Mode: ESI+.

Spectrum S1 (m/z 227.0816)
90.9771 6
185.0709 76 C11H9N2O+ (C2H2O lost)
213.0657 100 C12H9N2O2+ (CH2 lost)
227.0813 31 C13H11N2O2+ (precursor)
Result: [M+H]+ of C13H10N2O2; best candidate, uncertain: methyl 9H-pyrido[3,4-b]indole-3-carboxylate, COC(=O)c1cc2c(cn1)[nH]c1ccccc12. Retention 4.1 min.
Possible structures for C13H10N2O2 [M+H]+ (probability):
  methyl 9H-pyrido[3,4-b]indole-3-carboxylate, COC(=O)c1cc2c(cn1)[nH]c1ccccc12 0.63
  COC(=O)c1nccc2c1[nH]c1ccccc12 0.12
  other 0.25

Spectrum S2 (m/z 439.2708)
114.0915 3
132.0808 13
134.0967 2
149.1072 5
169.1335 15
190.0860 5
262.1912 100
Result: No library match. Formula candidates: C25H35N4O3+ (97% of fragment height). If right, neutral C25H34N4O3, [M+H]+. Assuming C25H35N4O3+: fragment formulas: 262.1912 C15H24N3O+, 190.0860 C11H12NO2+, 169.1335 C9H17N2O+, 149.1072 C9H13N2+, 132.0808 C9H10N+. Retention 3.6 min.

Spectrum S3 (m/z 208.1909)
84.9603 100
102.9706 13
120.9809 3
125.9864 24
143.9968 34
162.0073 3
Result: Tentative composition C10H26NO3+. This spectrum alone may not be enough to confirm it. Some main peaks are unassigned, so the spectrum may be mixed. Retention 3.8 min.

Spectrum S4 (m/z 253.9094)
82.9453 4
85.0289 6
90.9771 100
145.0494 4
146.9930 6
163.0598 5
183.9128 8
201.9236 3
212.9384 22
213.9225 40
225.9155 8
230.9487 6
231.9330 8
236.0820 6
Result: Likely inorganic or metal-containing ion. Retention 3.5 min.

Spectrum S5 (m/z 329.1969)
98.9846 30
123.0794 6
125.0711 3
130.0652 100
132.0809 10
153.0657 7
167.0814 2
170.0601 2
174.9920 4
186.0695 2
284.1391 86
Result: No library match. Formula: undetermined. Mass differences fit C2H7N to 284.1391. Fragments with one fitting formula: 132.0809 C9H10N+, 130.0652 C9H8N+. Retention 3.8 min.

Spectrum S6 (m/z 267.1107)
84.0362 2
90.9772 12
91.0546 3 C7H7+
98.0602 3 C5H8NO+
100.0396 3 C4H6NO2+
104.0264 3
112.0873 2
121.0652 14 C8H9O+
130.0651 8 C9H8N+
137.0599 3 C8H9O2+
144.0811 11 C10H10N+
145.0650 14 C10H9O+
147.0917 14 C9H11N2+
160.0755 2 C10H10NO+
162.0911 40 C10H12NO+
172.0756 4 C11H10NO+ (C3H6NNaO lost)
177.0537 2
180.0764 3
190.0860 8 C11H12NO2+ (C3H4NNa lost)
204.1018 24 C12H14NO2+ (C2H2NNa lost)
211.0858 5 C13H11N2O+ (CH5NaO lost)
222.1117 14
223.0868 17
225.9147 10
249.1016 7
249.1577 3
249.1804 3
267.1111 100 C14H16N2NaO2+ (precursor)
Result: Likely formula C14H16N2O2 ([M+Na]+, ion C14H16N2NaO2+). This scan alone may not settle the call. Retention 3.6 min.

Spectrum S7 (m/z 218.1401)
150.0773 100 C6H8N5+ (C5H8 lost)
162.0773 73 C7H8N5+ (C4H8 lost)
218.1398 22 C11H16N5+ (precursor)
Result: [M+H]+ of C11H15N5; best candidate, uncertain: 9-methyl-N-(3-methylbut-2-enyl)purin-6-amine, CC(C)=CCNc1ncnc2c1ncn2C. Retention 3.5 min.
Possible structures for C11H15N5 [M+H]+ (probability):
  9-methyl-N-(3-methylbut-2-enyl)purin-6-amine, CC(C)=CCNc1ncnc2c1ncn2C 0.51
  CC(C)=CCNc1ncnc2c1cnn2C 0.07
  7-methyl-N-(3-methylbut-2-enyl)purin-6-amine, CC(C)=CCNc1ncnc2ncn(C)c12 0.07
  other 0.35

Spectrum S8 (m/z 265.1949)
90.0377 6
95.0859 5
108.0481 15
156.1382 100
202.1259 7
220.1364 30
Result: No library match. Formula candidates: C12H29N2O2S+ (96% of fragment height). Mass differences fit C2H7N to 220.1364. Retention 3.9 min.

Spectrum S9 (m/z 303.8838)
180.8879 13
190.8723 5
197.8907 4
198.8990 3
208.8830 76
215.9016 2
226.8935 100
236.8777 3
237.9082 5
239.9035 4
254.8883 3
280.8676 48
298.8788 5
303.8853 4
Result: Likely inorganic or metal-containing ion. Retention 3.8 min.

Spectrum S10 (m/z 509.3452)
95.0610 2
97.0765 6 C5H9N2+
102.0920 2
110.0967 33 C7H12N+
112.0872 16 C5H10N3+
114.1029 21 C5H12N3+
115.0868 25 C5H11N2O+
130.0976 10 C5H12N3O+
140.0819 3 C6H10N3O+
156.1023 2
157.1080 3 C6H13N4O+
158.0929 2
181.1333 5 C10H17N2O+
196.1445 2
199.1440 17 C10H19N2O2+
224.1399 2
241.1657 65 C11H21N4O2+
259.1772 4 C11H23N4O3+
269.1858 27 C14H25N2O3+
396.2601 6 C19H34N5O4+
509.3452 100 C25H45N6O5+ (precursor)
Result: Tentatively CC=C1CN(C(=O)C(CCCN=C(N)N)NC(=O)CC(C)C)C(C(=O)NC(CC(C)C)C(=O)O)C1C or a related isomer (C25H44N6O5, [M+H]+). Likely class: Carboxylic acids and derivatives. Retention 4.0 min.
Possible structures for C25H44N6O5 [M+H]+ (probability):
  CC=C1CN(C(=O)C(CCCN=C(N)N)NC(=O)CC(C)C)C(C(=O)NC(CC(C)C)C(=O)O)C1C 0.21
  other 0.79

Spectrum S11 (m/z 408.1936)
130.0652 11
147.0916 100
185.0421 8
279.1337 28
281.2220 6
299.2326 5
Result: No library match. Formula: undetermined. Fragments with one fitting formula: 147.0916 C9H11N2+, 130.0652 C9H8N+. Retention 4.0 min.

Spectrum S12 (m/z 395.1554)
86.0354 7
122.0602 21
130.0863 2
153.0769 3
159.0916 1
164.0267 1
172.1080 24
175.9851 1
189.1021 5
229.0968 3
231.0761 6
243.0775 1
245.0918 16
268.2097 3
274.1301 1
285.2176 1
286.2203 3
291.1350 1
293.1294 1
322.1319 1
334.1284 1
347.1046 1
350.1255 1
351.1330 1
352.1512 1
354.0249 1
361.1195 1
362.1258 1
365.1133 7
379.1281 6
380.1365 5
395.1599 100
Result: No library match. Formula: undetermined. Fragments with one fitting formula: 172.1080 C7H14N3O2+, 130.0863 C6H12NO2+, 122.0602 C7H8NO+. Retention 3.7 min.

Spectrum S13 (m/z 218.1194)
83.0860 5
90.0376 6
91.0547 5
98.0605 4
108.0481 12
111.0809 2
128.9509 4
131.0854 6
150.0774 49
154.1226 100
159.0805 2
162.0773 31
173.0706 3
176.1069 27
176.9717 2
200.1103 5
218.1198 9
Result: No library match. Formula: undetermined. Fragments with one fitting formula: 154.1226 C9H16NO+, 131.0854 C10H11+, 91.0547 C7H7+. Retention 3.7 min.

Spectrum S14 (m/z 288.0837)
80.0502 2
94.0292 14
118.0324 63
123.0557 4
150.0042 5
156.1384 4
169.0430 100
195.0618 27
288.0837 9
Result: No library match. Formula candidates: C11H18N3O2S2+ (94% of fragment height). If right, neutral C11H17N3O2S2, [M+H]+. Assuming C11H18N3O2S2+: fragment formulas: 195.0618 C6H15N2OS2+, 169.0430 C7H9N2OS+, 150.0042 C4H8NOS2+, 123.0557 C6H7N2O+, 118.0324 C4H8NOS+, 94.0292 C5H4NO+. Retention 4.0 min.

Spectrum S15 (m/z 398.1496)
182.0494 53 C6H8N5S+
231.0698 4 C11H11N4S+
248.0962 11
266.1068 100 C11H16N5OS+ (*n1cnc2c(NCC=C(C)CO)nc(SC)nc21)
398.1491 27 C16H24N5O5S+ (precursor)
Result: Likely 2-Methylthioribosyl-trans-zeatin, CSc1nc(NCC=C(C)CO)c2ncn(C3OC(CO)C(O)C3O)c2n1 (C16H23N5O5S, [M+H]+). Retention 4.0 min.
Possible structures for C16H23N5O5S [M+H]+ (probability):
  2-Methylthioribosyl-trans-zeatin, CSc1nc(NCC=C(C)CO)c2ncn(C3OC(CO)C(O)C3O)c2n1 0.71
  other 0.29

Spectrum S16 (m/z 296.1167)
84.0812 2
85.0653 2
90.9772 3
96.0813 6 C6H10N+
108.0482 3
135.0666 4
144.0444 100 C9H6NO+
165.0229 11 C6H5N4S+
174.0776 3
179.0381 6 C7H7N4S+
187.0865 37 C11H11N2O+
190.0726 3
194.0495 28 C7H8N5S+
197.0366 3
199.0982 2
212.0599 33 C7H10N5OS+ (C5H8O lost)
214.0847 4
214.1071 5
215.1160 3
216.0879 5 C10H10N5O+ (C2H8OS lost)
231.0706 7 C11H11N4S+ (CH7NO2 lost)
231.1113 13 C11H13N5O+•
232.1172 8
233.0742 6
245.0731 2
246.0805 20 C11H12N5S+ (CH6O2 lost)
248.0962 6 C11H14N5S+ (CH4O2 lost)
251.0848 25
260.0963 17 C12H14N5S+ (2 H2O lost)
260.1279 6
263.0833 23 C11H13N5OS+•
278.1069 66 C12H16N5OS+ (H2O lost)
278.1338 2
296.1151 13 C12H18N5O2S+ (precursor)
Result: Tentative composition C12H18N5O2S+. Retention 3.4 min.

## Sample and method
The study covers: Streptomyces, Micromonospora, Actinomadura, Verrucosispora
Acquired on: Q Exactive
Study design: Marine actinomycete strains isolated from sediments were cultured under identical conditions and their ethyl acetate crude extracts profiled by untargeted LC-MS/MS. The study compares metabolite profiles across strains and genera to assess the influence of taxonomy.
Method: Q Exactive, C18, positive mode
Medium: medium A1
Extract: ethyl acetate
Material: bacterial culture crude extract
Strain: PTE-061
Time: 7 days
Project: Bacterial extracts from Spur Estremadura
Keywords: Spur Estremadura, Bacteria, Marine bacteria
